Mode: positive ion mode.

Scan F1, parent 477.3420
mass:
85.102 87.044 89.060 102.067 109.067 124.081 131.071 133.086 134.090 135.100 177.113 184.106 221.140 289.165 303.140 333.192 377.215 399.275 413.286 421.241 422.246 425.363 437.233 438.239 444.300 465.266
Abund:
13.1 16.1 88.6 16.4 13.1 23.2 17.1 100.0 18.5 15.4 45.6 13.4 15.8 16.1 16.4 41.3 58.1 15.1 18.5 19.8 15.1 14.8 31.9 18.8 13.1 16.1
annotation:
[C6H13+] [C4H7O2+] [C4H9O2+] - - - - - - - - - - [C14H25O6+] - [C16H29O7+] [C18H33O8+] [C22H39O6+ loss of C3H10O2] - - - - - - - -
ID: Best ion formula, uncertain: C25H49O8+. It comes off at 495 s.

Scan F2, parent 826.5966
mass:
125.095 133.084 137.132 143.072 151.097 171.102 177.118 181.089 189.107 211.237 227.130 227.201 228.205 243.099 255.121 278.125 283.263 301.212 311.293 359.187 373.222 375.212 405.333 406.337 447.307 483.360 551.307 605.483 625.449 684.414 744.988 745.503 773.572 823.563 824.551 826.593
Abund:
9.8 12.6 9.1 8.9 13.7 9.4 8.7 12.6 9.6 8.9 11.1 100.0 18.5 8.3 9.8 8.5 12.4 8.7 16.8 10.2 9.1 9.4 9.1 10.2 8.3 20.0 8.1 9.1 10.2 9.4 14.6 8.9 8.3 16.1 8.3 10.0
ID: Fragments with one fitting formula: 171.102 C9H15O3+, 137.132 C10H17+. No formula scored well. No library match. It comes off at 514 s.

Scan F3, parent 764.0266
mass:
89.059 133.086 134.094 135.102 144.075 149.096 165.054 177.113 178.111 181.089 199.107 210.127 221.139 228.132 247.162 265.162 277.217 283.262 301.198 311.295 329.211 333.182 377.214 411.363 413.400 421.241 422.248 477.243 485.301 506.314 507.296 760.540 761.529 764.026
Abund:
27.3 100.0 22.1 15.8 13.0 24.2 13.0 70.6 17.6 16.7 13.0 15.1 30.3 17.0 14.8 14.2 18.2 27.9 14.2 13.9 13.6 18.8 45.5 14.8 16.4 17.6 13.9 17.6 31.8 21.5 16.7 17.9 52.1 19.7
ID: Fragments with one fitting formula: 135.102 C6H15O3+, 89.059 C4H9O2+. No formula scored well. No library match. It comes off at 514 s.

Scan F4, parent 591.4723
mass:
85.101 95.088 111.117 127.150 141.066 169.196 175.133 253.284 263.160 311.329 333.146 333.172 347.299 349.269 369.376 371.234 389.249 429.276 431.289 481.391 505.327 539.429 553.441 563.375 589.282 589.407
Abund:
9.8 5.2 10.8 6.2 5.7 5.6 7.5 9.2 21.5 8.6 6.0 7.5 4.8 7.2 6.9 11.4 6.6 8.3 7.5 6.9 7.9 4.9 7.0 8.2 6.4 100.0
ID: Fragments with one fitting formula: 169.196 C12H25+, 111.117 C8H15+, 85.101 C6H13+. No formula scored well. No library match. It comes off at 514 s.

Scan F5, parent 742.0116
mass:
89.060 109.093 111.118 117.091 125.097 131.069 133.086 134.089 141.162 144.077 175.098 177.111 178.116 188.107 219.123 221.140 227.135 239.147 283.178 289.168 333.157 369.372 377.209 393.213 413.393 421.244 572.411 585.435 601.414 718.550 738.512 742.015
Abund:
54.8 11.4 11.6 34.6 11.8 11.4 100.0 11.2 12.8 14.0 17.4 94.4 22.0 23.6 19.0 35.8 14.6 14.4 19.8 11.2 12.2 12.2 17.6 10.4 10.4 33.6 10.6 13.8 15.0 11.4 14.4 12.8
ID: Fragments with one fitting formula: 125.097 C8H13O+, 111.118 C8H15+, 89.060 C4H9O2+. No formula scored well. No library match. It comes off at 515 s.

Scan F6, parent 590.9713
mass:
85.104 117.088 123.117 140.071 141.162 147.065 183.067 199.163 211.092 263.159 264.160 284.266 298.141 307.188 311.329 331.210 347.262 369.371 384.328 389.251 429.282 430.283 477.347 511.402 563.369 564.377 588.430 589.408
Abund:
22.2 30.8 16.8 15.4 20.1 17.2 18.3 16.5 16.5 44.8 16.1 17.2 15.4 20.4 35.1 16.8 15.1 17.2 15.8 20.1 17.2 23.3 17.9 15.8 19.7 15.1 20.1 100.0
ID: Fragments with one fitting formula: 140.071 C7H10NO2+, 123.117 C9H15+. No formula scored well. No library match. It comes off at 515 s.

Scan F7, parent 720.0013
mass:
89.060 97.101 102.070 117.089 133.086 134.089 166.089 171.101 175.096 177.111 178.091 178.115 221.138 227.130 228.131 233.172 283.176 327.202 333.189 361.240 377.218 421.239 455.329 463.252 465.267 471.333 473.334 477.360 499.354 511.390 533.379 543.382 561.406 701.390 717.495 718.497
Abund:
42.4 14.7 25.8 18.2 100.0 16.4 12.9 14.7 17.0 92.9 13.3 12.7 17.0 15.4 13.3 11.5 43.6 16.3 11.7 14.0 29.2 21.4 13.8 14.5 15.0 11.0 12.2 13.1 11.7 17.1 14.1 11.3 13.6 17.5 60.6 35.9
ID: Fragments with one fitting formula: 97.101 C7H13+, 89.060 C4H9O2+. No formula scored well. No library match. It comes off at 516 s.

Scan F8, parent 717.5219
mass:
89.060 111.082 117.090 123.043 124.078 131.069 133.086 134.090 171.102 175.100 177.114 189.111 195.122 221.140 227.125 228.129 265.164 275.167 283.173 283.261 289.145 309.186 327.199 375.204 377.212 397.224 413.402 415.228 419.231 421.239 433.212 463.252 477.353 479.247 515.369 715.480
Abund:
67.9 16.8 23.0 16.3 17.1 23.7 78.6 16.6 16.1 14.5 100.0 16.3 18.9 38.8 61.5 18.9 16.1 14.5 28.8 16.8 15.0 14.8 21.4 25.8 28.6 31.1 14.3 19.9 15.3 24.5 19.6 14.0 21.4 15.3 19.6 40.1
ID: Fragments with one fitting formula: 171.102 C9H15O3+, 89.060 C4H9O2+. No formula scored well. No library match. It comes off at 516 s.

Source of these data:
Organism: Homo sapiens
MS platform: maXis
Sample: time: clinic visit; extract: methanol 100%; side: Left; treatment: immunosuppressant therapy after organ transplant; clinical group: transplant recipients, chronic illness; material: hand skin swab; method: reverse phase C18, ESI positive, maXis Impact HD
Dataset: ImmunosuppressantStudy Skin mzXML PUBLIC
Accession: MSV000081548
